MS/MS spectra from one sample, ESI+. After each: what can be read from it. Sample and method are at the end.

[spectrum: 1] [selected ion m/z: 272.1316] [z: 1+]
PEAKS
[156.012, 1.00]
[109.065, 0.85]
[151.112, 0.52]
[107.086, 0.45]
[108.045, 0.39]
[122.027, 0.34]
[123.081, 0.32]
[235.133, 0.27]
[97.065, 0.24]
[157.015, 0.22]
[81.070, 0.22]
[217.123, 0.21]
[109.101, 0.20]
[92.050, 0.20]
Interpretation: Tentative composition C13H22NO3S+. (p = 0.61). RT 2.2 min.
Peaks:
- 81.070 C6H9+
- 92.050 C6H6N+
- 97.065 C6H9O+
- 107.086 C8H11+
- 108.045 C6H6NO+
- 109.065 C7H9O+
- 109.101 C8H13+
- 122.027 C3H8NO2S+
- 123.081 C8H11O+
- 151.112 C10H15O+
- 156.012 C6H6NO2S+
Ranked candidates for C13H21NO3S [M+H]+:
- C=CCNS(=O)(=O)CC12CCC(CC1=O)C2(C)C (20%)
- C=C(C)C1CC(=O)C(C)C(SCC(N)C(=O)O)C1 (7%)
- none of these (73%)

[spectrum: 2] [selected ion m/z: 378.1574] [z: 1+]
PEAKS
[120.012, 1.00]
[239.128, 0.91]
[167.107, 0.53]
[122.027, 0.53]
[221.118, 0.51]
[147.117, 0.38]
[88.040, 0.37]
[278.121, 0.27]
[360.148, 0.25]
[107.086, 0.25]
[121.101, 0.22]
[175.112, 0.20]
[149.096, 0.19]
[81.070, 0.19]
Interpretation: Precursor loses H2O to 360.148. Candidate ion formulas, none certain: C16H28NO7S+ (score 0.71, explains 100%). Top candidate: [M+H]+ of C16H27NO7S. Under C16H28NO7S+: fragment formulas: 360.148 C16H26NO6S+, 278.121 C15H20NO2S+, 239.128 C13H19O4+, 221.118 C13H17O3+, 175.112 C12H15O+, 167.107 C10H15O2+, 149.096 C10H13O+, 147.117 C11H15+, 122.027 C3H8NO2S+, 120.012 C3H6NO2S+, 107.086 C8H11+, 88.040 C3H6NO2+, 81.070 C6H9+. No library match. RT 2.2 min.

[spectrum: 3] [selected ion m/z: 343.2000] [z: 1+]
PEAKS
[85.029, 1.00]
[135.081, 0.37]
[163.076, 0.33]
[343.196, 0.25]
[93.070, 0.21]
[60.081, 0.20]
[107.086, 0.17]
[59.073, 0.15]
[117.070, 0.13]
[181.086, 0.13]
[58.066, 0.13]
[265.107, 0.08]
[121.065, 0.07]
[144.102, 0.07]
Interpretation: Small ions: 117.070 C9H9+, 107.086 C8H11+, 93.070 C7H9+, 85.029 C4H5O2+, 60.081 C3H10N+, 58.066 C3H8N+. Candidate ion formulas, none certain: C20H27N2O3+ (score 0.08, explains 90%). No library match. RT 2.3 min.

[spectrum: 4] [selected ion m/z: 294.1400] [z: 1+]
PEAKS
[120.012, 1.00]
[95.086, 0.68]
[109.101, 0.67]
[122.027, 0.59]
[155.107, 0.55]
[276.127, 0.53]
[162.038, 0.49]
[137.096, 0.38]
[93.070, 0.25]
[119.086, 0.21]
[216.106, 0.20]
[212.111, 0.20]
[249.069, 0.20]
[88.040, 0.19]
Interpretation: C12H24NO5S+; most likely C12H23NO5S as [M+H]+. No structure assigned. (p = 0.71). RT 2.3 min.
Peaks:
- 88.040 C3H6NO2+
- 93.070 C7H9+
- 95.086 C7H11+
- 109.101 C8H13+
- 119.086 C9H11+
- 120.012 C3H6NO2S+
- 122.027 C3H8NO2S+
- 137.096 C9H13O+
- 155.107 C9H15O2+
- 162.038 C9H8NS+
- 212.111 C11H18NOS+ (CH6O4 lost)
- 216.106 C10H18NO2S+ (C2H6O3 lost)
- 276.127 C12H22NO4S+ (H2O lost)

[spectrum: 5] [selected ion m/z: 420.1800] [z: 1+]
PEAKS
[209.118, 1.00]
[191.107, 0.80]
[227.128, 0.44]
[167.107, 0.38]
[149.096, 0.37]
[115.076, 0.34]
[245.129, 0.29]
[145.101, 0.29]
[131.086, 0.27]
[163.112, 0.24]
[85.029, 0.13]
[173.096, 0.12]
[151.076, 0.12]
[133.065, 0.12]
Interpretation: Small ions: 145.101 C11H13+, 131.086 C10H11+, 85.029 C4H5O2+. Candidate ion formulas, none certain: C25H26NO5+ (score 0.42, explains 94%); C17H30N3O7S+ (score 0.11, explains 100%). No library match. RT 2.4 min.

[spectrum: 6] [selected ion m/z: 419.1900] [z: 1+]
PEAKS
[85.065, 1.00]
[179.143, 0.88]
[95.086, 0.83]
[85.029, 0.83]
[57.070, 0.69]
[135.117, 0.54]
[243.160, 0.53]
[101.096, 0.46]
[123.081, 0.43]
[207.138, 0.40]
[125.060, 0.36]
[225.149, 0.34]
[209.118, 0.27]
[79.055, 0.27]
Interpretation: Precursor loses C6H8O6 to 243.160, C12H20O10 to 95.086. Small ions: 135.117 C10H15+, 95.086 C7H11+, 85.029 C4H5O2+, 79.055 C6H7+, 57.070 C4H9+. Formula: undetermined. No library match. RT 2.4 min.

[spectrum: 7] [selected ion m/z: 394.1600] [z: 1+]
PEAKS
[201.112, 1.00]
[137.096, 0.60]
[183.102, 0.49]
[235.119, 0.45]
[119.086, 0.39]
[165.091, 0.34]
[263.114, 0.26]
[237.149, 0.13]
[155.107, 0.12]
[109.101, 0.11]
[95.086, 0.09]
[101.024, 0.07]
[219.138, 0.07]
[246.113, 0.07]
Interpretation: Small ions: 119.086 C9H11+, 109.101 C8H13+, 101.024 C4H5O3+, 95.086 C7H11+. Candidate ion formulas, none certain: C18H24N3O7+ (score 0.13, explains 100%). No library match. RT 2.4 min.

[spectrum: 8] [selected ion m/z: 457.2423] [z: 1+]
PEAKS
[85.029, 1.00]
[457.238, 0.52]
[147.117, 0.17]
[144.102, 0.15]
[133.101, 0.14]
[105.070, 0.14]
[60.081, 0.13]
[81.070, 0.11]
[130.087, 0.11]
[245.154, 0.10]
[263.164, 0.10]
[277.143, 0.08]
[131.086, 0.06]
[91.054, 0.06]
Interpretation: Small ions: 147.117 C11H15+, 131.086 C10H11+, 105.070 C8H9+, 91.054 C7H7+, 85.029 C4H5O2+, 81.070 C6H9+, 60.081 C3H10N+. Formula: undetermined. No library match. RT 2.6 min.

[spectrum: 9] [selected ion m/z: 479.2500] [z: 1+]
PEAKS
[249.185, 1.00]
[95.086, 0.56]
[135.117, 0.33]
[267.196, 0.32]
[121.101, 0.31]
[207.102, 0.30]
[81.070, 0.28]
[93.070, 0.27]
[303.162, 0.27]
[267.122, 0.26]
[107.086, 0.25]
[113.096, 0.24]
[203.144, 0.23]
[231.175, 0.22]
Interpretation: Candidate ion formulas, none certain: C22H39O11+ (score 0.51, explains 90%). Top candidate: [M+H]+ of C22H38O11. Under C22H39O11+: fragment formulas: 267.196 C16H27O3+, 249.185 C16H25O2+, 231.175 C16H23O+, 207.102 C12H15O3+, 203.144 C14H19O+, 135.117 C10H15+, 113.096 C7H13O+, 107.086 C8H11+, 95.086 C7H11+, 93.070 C7H9+, 81.070 C6H9+. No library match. RT 2.7 min.

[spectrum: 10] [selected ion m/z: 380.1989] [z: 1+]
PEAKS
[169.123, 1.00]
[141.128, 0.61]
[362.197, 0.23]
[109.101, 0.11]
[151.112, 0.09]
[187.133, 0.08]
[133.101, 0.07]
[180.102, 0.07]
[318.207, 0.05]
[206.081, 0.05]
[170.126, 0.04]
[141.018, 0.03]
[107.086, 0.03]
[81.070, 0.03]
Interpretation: Small ions: 109.101 C8H13+. Candidate ion formulas, none certain: C20H31NO4P+ (score 0.33, explains 86%). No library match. RT 2.8 min.

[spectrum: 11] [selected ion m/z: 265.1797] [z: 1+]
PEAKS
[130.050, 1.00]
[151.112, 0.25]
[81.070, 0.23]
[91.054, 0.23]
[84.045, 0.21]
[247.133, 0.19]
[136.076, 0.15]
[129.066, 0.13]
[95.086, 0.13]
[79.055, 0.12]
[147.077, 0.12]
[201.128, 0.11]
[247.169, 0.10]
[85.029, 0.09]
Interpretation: Tentative composition C16H25O3+. Much of the strong signal is not assigned to this ion. RT 2.8 min.

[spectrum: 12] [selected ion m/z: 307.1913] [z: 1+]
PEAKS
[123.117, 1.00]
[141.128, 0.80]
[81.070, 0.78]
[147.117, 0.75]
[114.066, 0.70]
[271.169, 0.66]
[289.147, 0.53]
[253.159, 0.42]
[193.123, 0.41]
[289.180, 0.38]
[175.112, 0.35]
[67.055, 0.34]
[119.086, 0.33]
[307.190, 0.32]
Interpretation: Precursor loses H2O to 289.180, 2 H2O to 271.169, 3 H2O to 253.159. Candidate ion formulas, none certain: C18H27O4+ (score 0.82, explains 88%). Under C18H27O4+: peaks explained: 289.180 C18H25O3+, 271.169 C18H23O2+, 253.159 C18H21O+, 193.123 C12H17O2+, 175.112 C12H15O+, 147.117 C11H15+, 141.128 C9H17O+, 123.117 C9H15+, 119.086 C9H11+, 81.070 C6H9+, 67.055 C5H7+. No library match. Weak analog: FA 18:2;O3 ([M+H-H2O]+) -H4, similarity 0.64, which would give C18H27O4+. RT 2.9 min.

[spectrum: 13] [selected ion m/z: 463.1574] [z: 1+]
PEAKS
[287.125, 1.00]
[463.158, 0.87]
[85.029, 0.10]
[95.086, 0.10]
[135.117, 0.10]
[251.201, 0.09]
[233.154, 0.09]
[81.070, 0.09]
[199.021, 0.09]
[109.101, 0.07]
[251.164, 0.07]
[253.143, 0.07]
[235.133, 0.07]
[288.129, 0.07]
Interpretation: Tentative composition C21H28NaO10+. (p = 0.82). RT 2.9 min.
Peaks:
- 81.070 C6H9+
- 85.029 C4H5O2+
- 95.086 C7H11+
- 109.101 C8H13+
- 135.117 C10H15+
- 199.021 C6H8NaO6+
- 233.154 C15H21O2+
- 235.133 C14H19O3+
- 251.164 C15H23O3+
- 253.143 C14H21O4+
- 287.125 C15H20NaO4+
- 463.158 C21H28NaO10+ precursor

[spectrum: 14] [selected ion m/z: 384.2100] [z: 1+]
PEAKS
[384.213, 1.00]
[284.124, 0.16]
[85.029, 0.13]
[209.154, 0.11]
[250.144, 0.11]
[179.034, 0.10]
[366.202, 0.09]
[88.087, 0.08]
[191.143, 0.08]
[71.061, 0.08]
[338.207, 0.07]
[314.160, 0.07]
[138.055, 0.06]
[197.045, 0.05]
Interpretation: Small ions: 88.087 C3H10N3+, 85.029 C4H5O2+, 71.061 C3H7N2+. Formula: undetermined. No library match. RT 2.9 min.

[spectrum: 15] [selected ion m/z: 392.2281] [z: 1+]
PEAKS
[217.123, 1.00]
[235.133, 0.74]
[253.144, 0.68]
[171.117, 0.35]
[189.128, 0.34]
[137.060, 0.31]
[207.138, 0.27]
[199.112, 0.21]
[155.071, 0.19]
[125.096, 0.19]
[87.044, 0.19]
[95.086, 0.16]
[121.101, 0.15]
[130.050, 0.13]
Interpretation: Small ions: 171.117 C13H15+, 130.050 C5H8NO3+, 95.086 C7H11+, 87.044 C4H7O2+. Formula: undetermined. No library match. RT 3.0 min.

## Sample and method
Sample origin: Homo sapiens
MS platform: Q Exactive
Extract: methanol
Clinical group: healthy
Method: C18 positive ESI, Q Exactive
Material: urine
Study: Amerindians UrbanizationGradient
Repository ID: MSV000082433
